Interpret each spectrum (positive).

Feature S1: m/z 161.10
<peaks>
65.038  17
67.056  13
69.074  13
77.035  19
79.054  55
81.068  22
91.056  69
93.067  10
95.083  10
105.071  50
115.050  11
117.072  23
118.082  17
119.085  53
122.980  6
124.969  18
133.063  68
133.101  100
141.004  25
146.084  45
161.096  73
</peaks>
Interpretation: No annotation. The spectrum may be mixed. RT 16.6 min.

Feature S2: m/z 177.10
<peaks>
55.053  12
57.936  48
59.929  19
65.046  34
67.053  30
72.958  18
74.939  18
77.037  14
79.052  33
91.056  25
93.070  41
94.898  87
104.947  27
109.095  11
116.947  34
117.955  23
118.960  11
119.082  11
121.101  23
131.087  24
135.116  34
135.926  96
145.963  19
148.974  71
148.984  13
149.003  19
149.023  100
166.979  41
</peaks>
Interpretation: Low-mass fragments fit 119.082 C4H11N2O2+, 93.070 C7H9+. RT 16.6 min.

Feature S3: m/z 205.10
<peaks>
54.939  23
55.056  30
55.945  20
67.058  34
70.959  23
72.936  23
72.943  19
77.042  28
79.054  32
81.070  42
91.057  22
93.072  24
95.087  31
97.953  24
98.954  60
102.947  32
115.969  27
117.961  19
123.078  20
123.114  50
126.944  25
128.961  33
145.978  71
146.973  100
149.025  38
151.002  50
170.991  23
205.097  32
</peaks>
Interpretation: Low-mass fragments fit 81.070 C6H9+, 79.054 C6H7+. RT 16.6 min.

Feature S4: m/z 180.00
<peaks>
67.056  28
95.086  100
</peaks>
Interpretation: Likely inorganic or metal-containing ion. This scan alone may not settle the call. RT 16.6 min.

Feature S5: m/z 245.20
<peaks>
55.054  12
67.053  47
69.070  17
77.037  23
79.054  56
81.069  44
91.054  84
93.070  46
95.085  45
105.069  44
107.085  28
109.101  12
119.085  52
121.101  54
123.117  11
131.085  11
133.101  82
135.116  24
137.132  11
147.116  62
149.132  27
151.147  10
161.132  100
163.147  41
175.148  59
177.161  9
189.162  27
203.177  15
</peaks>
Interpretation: Likely inorganic or metal-containing ion. This scan alone may not settle the call. RT 16.6 min.

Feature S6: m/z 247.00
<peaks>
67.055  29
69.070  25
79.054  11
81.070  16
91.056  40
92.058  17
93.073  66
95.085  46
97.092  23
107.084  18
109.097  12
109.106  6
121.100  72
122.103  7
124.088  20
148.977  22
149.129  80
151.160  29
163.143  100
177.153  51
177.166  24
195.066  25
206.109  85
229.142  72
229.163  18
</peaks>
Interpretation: Likely inorganic or metal-containing ion. This scan alone may not settle the call. RT 16.6 min.

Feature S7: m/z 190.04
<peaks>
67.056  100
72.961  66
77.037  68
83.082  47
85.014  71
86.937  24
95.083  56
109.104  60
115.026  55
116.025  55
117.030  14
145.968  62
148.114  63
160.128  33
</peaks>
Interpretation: Likely inorganic or metal-containing ion. This scan alone may not settle the call. RT 16.6 min.

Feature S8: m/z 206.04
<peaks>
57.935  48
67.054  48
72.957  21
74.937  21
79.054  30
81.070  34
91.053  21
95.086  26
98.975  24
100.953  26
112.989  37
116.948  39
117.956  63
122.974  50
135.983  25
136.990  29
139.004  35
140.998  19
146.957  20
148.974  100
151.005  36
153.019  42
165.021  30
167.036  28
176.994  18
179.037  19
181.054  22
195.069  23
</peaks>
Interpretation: Low-mass fragments fit 79.054 C6H7+, 67.054 C5H7+. RT 16.6 min.

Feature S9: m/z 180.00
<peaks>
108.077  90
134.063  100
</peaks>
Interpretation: Likely inorganic or metal-containing ion. This scan alone may not settle the call. RT 16.7 min.

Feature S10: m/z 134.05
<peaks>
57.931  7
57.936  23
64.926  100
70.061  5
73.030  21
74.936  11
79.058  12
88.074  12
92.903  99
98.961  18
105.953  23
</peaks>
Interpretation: Likely inorganic or metal-containing ion. This scan alone may not settle the call. RT 16.8 min.

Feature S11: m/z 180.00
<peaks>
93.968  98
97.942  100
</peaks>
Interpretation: Likely inorganic or metal-containing ion. RT 16.8 min.

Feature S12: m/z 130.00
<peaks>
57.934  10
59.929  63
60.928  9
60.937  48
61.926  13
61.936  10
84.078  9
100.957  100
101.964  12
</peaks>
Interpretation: Likely inorganic or metal-containing ion. RT 16.9 min.

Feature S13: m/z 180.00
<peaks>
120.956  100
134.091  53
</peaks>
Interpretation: Likely inorganic or metal-containing ion. This scan alone may not settle the call. RT 16.9 min.

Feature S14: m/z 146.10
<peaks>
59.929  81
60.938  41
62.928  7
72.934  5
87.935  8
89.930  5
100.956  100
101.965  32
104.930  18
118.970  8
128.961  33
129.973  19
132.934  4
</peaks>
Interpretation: Likely inorganic or metal-containing ion. RT 16.9 min.

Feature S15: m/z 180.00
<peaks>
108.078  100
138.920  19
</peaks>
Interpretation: Likely inorganic or metal-containing ion. This scan alone may not settle the call. RT 17.0 min.

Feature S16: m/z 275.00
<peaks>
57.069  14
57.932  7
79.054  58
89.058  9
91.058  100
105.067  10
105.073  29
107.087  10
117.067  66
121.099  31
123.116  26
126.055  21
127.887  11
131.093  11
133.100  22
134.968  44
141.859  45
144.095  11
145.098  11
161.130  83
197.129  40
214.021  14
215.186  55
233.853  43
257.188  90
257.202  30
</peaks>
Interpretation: Likely inorganic or metal-containing ion. This scan alone may not settle the call. RT 17.1 min.

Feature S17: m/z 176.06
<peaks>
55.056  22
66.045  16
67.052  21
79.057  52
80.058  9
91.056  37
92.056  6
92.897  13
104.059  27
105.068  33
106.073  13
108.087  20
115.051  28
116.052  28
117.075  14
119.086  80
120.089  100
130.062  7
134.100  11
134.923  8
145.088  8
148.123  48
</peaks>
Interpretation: Likely inorganic or metal-containing ion. This scan alone may not settle the call. RT 17.1 min.

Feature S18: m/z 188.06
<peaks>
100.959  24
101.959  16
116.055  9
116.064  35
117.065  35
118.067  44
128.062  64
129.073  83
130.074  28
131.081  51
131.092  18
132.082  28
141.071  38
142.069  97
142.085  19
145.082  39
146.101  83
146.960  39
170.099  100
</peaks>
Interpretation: Likely inorganic or metal-containing ion. This scan alone may not settle the call. RT 17.1 min.

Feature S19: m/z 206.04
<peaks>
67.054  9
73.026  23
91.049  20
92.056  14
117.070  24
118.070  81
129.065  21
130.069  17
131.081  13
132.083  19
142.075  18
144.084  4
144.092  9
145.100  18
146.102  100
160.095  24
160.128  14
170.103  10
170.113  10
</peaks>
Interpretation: No annotation. RT 17.1 min.

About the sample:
Species: Mus musculus
MS platform: ABI Sciex 5600 TripleTOF
Treatment: none (chow diet)
Material: serum
Genotype: Ahr heterozygous (Ahr+/-)
Run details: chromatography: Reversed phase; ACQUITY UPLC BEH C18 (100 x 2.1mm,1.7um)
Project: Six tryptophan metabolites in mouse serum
